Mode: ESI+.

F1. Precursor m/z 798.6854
moz:593.6597; height:24
moz:615.6385; height:15
moz:618.5966; height:200
moz:636.6836; height:23
moz:657.6612; height:28
moz:738.9924; height:66
moz:739.6143; height:999; ion:C44H83O8+ loss of C3H9N
moz:755.5787; height:16
moz:780.6445; height:965
moz:781.3226; height:15
Annotation?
Tentative composition C47H92NO8+. This scan alone may not settle the call. Elutes at 1451 s.

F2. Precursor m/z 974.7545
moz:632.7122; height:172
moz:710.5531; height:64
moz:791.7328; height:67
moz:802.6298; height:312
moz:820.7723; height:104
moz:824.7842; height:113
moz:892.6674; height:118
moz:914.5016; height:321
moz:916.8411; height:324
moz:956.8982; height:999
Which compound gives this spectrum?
Tentative composition C54H104NO13+. This scan alone may not settle the call. Elutes at 1451 s.

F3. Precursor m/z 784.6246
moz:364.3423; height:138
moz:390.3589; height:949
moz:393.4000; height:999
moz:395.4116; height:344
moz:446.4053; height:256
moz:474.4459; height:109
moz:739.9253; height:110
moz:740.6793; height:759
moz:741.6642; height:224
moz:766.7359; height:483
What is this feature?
Tentative composition C45H87NO7P+. Elutes at 1454 s.

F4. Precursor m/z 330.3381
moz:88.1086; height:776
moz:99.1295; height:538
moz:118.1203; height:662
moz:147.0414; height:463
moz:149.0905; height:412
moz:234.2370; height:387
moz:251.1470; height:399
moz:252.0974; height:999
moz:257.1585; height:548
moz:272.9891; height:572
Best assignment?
Tentative composition C20H44NO2+. Some main peaks are unassigned, so the spectrum may be mixed. Elutes at 1457 s.

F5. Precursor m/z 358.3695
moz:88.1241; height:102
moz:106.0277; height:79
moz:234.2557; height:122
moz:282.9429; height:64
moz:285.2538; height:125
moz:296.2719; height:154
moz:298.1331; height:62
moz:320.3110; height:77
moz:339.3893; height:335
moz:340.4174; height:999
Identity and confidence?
Tentative composition C22H48NO2+. Elutes at 1457 s.

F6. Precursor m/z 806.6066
moz:120.9668; height:648
moz:145.9986; height:136; ion:C2H6NNaO3P+
moz:164.0093; height:999; ion:C2H8NNaO4P+
moz:262.2545; height:134; ion:C18H32N+
moz:307.3012; height:378; ion:C21H39O+
moz:495.2872; height:312; ion:C25H45NaO6P+
moz:643.6063; height:253; ion:C43H79O3+
moz:665.5880; height:361
moz:763.5652; height:989; ion:C43H81NaO7P+ loss of C2H5N
moz:806.5967; height:331
Identity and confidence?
Tentative composition C45H86NNaO7P+. Class: Glycerophospholipids. Elutes at 1459 s.

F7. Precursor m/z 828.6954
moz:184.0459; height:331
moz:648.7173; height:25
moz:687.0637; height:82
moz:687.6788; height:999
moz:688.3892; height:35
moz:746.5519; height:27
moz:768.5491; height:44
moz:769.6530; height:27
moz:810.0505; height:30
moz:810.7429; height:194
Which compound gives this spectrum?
Tentative composition C48H94NO9+. This scan alone may not settle the call. Elutes at 1462 s.

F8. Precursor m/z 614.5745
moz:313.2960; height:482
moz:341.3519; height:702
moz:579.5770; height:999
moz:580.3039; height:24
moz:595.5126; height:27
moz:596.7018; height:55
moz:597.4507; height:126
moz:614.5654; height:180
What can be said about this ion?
Tentative composition C37H76NO5+. This scan alone may not settle the call. Elutes at 1464 s.

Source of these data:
Organism: Homo sapiens
Mass spectrometer: LTQ Orbitrap Velos
Sample: treatment: viral protein orf7b plasmid; strain: HEK293T; material: cells; time: 48 h
Title: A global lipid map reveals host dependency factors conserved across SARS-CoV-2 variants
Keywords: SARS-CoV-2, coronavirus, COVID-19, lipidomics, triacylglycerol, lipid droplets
